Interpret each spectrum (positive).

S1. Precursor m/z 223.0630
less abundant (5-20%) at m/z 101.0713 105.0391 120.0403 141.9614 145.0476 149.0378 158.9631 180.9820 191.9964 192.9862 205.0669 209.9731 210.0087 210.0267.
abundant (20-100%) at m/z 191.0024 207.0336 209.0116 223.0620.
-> Reads as siloxane background ion. A better scan would help confirm this. Estimated probability 0.93. RT = 3.3 min

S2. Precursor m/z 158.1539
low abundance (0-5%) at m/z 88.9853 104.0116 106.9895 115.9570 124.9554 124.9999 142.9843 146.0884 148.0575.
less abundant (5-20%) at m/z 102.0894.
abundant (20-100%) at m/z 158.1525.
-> Ion formula probably C9H20NO+. RT = 3.4 min

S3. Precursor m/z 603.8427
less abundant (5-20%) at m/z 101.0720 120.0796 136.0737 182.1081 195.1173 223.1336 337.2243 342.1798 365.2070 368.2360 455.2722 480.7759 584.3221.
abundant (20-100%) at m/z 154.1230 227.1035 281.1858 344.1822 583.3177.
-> Low-mass fragments fit 154.1230 C9H16NO+. Formula: undetermined. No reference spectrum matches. RT = 3.4 min

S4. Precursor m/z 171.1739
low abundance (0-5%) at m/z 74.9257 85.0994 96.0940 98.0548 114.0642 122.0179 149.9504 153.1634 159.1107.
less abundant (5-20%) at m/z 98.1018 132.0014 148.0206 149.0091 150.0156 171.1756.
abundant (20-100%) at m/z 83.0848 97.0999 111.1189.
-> Tentatively 2-Undecanone, CCCCCCCCCC(C)=O (C11H22O, [M+H]+). Class: Organooxygen compounds. Estimated probability 0.58. RT = 3.4 min.
Candidates for C11H22O [M+H]+, with the chance of each: 2-Undecanone, CCCCCCCCCC(C)=O, p=58%; other, p=42%

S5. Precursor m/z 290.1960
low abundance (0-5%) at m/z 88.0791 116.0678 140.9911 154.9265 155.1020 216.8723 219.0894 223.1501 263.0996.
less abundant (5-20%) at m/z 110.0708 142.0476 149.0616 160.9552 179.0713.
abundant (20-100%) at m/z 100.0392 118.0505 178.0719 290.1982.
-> Ion formula probably C14H28NO5+. Estimated probability 0.62. RT = 3.4 min

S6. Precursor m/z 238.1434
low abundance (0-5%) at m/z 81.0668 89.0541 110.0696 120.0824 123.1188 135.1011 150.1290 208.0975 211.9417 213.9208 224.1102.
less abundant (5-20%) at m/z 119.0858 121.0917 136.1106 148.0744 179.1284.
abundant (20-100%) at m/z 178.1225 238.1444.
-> Neutral losses: C2H4O2 to 178.1225. C13H20NO3+; most likely C13H19NO3 as [M+H]+. No structure assigned. A better scan would help confirm this. Estimated probability 0.79. RT = 3.4 min

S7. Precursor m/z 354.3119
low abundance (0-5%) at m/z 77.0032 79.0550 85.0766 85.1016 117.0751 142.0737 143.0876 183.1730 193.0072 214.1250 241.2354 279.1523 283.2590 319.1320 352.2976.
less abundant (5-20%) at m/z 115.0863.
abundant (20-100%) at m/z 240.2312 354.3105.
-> Low-mass fragments fit 115.0863 C5H11N2O+, 85.0766 C4H9N2+, 79.0550 C6H7+. Tentative formulas, best first: C20H40N3O2+ 0.37. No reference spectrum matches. RT = 3.4 min

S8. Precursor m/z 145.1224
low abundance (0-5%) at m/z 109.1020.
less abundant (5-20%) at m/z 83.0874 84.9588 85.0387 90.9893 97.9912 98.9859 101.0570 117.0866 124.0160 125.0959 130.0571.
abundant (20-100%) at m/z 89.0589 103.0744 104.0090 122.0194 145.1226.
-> Neutral losses: C3H6 to 103.0744, C4H8 to 89.0589. Fragments: 109.1020 C8H13+, 103.0744 C5H11O2+. Tentatively octanoate, CCCCCCCC(=O)O (C8H16O2, [M+H]+). RT = 3.5 min

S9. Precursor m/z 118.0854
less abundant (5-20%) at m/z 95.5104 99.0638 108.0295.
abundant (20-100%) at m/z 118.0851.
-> Ion formula probably C5H12NO2+. A better scan would help confirm this. RT = 3.5 min

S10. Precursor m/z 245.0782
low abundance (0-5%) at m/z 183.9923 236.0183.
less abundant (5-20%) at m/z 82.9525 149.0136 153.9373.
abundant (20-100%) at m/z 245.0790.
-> Ion formula probably C12H14NaO4+. RT = 3.5 min

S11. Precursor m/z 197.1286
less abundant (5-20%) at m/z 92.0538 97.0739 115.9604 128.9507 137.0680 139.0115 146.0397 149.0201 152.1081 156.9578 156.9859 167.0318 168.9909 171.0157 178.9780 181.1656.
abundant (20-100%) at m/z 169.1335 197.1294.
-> Neutral losses: CO to 169.1335. The ion is C10H17N2O2+. A better scan would help confirm this. RT = 3.5 min

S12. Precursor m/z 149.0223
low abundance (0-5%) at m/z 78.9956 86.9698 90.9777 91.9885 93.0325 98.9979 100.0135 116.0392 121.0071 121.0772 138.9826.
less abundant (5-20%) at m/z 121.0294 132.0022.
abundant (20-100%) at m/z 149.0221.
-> The ion is C8H5O3+. A better scan would help confirm this. RT = 3.5 min

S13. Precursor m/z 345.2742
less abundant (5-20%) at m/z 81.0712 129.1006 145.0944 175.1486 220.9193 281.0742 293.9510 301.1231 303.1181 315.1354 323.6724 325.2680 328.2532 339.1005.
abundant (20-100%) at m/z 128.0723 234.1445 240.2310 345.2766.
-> Ion formula probably C18H37N2O4+. A better scan would help confirm this. RT = 3.6 min

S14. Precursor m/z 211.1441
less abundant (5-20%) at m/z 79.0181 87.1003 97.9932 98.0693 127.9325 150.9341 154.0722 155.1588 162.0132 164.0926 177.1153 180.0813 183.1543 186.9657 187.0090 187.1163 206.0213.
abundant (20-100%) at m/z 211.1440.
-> Ion formula probably C11H19N2O2+. RT = 3.6 min

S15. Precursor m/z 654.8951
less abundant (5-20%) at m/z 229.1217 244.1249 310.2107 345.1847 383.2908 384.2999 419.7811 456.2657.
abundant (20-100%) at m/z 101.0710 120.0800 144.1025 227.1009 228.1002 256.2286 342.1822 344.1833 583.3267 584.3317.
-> Low-mass fragments fit 144.1025 C7H14NO2+, 120.0800 C8H10N+, 101.0710 C4H9N2O+. Often a marker: 120.0800 (phenylalanine immonium); isomers are possible. Formula: undetermined. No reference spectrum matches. RT = 3.6 min

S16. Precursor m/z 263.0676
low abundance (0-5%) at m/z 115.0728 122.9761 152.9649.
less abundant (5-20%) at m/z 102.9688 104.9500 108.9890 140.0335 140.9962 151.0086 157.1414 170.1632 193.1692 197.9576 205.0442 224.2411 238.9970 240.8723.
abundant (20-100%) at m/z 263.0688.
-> The ion is C15H12NaO3+. This ion alone may not settle the call. RT = 3.6 min

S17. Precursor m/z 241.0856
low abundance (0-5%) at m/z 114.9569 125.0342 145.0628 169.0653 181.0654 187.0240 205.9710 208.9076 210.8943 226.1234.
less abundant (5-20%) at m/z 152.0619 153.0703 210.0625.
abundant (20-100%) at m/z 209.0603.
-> The ion is C15H13O3+. A better scan would help confirm this. Estimated probability 0.95. RT = 3.6 min.
Candidates for C15H12O3 [M+H]+, with the chance of each: Methyl 2-benzoylbenzoate, COC(=O)c1ccccc1C(=O)c1ccccc1, p=47%; other, p=53%

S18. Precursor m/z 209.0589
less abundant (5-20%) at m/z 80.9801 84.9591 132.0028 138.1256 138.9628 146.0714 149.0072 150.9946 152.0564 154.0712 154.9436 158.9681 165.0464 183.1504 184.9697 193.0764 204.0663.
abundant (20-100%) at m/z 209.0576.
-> The ion is C14H9O2+. A better scan would help confirm this. Much of the strong signal is not assigned to this ion. RT = 3.6 min

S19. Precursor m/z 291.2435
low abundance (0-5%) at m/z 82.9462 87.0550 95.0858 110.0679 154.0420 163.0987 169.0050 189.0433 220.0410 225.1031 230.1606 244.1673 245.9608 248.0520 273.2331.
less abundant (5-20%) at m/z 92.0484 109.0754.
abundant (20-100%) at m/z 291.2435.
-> Neutral losses: H2O to 273.2331. C18H31N2O+; most likely C18H30N2O as [M+H]+. No structure assigned. Estimated probability 0.81. RT = 3.6 min.
Candidates for C18H30N2O [M+H]+, with the chance of each: N-(pyridin-3-ylmethyl)dodecanamide, CCCCCCCCCCCC(=O)NCc1cccnc1, p=19%; N-(pyridin-2-ylmethyl)dodecanamide, CCCCCCCCCCCC(=O)NCc1ccccn1, p=16%; N-(pyridin-4-ylmethyl)dodecanamide, CCCCCCCCCCCC(=O)NCc1ccncc1, p=10%; N-(4-aminophenyl)dodecanamide, CCCCCCCCCCCC(=O)Nc1ccc(N)cc1, p=10%; N-(5-methyl-2-pyridinyl)dodecanamide, CCCCCCCCCCCC(=O)Nc1ccc(C)cn1, p=5%; other, p=40%

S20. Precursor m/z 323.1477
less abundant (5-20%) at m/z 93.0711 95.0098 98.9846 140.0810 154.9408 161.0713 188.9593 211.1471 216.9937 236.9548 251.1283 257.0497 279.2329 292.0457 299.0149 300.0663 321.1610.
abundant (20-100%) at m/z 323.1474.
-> Ion formula probably C17H23O6+. This spectrum alone may not be enough to confirm it. RT = 3.7 min

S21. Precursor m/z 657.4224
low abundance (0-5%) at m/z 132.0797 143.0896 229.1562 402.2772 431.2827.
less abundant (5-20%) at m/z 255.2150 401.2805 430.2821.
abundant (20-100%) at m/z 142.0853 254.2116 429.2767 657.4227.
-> Main product ions: 429.2767 C25H37N2O4+, 402.2772 C28H36NO+, 254.2116 C15H28NO2+, 142.0853 C7H12NO2+. Ion formula probably C36H57N4O7+. Estimated probability 0.57. RT = 3.7 min

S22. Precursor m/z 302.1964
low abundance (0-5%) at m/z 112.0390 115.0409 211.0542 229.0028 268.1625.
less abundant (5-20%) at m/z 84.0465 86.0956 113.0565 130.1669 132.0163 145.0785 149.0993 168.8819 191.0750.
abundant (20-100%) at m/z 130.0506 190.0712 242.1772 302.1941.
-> C15H28NO5+; most likely C15H27NO5 as [M+H]+. No structure assigned. Class: Carboxylic acids and derivatives. Estimated probability 0.81. RT = 3.7 min

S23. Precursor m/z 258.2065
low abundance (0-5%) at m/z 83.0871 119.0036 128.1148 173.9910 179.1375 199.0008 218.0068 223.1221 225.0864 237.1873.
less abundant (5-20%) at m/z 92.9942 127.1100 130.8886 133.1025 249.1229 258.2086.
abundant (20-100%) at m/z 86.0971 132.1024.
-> C14H28NO3+; most likely C14H27NO3 as [M+H]+. No structure assigned. Class: Carboxylic acids and derivatives. A better scan would help confirm this. Estimated probability 0.92. RT = 3.7 min.
Candidates for C14H27NO3 [M+H]+, with the chance of each: Leu-C8:0, CCCCCCCC(=O)NC(CC(C)C)C(=O)O, p=31%; 3-methyl-2-(octanoylamino)pentanoic acid, CCCCCCCC(=O)NC(C(=O)O)C(C)CC (in silico), p=4%; other, p=65%

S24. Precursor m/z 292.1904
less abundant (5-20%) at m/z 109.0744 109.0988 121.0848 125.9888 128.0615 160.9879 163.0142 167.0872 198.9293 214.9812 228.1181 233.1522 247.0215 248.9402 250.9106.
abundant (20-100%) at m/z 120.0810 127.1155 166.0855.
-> Likely Phe-C8:0, CCCCCCCC(=O)NC(Cc1ccccc1)C(=O)O or a close isomer (C17H25NO3, [M+H]+). Class: Carboxylic acids and derivatives. A better scan would help confirm this. Estimated probability 0.70. RT = 3.8 min.
Candidates for C17H25NO3 [M+H]+, with the chance of each: Phe-C8:0, CCCCCCCC(=O)NC(Cc1ccccc1)C(=O)O, p=38%; other, p=62%

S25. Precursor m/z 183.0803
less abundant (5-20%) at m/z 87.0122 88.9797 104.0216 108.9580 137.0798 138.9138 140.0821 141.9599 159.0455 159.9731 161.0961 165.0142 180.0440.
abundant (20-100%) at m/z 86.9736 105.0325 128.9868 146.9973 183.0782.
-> Neutral losses: C6H6 to 105.0325. Formula: undetermined. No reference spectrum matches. RT = 3.8 min

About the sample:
Organism listed for the study: Homo sapiens
Acquired on: maXis
Extract: SPE, 100% methanol elution
Setting: anaerobic
Material: culture supernatant
Medium: tryptic soy broth
Strain: Peptoniphilus lacrimalis DNF00528
Method: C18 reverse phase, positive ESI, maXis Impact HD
Title: HMP cultures full set
Keywords: bacteria, cultures, gut
Accession: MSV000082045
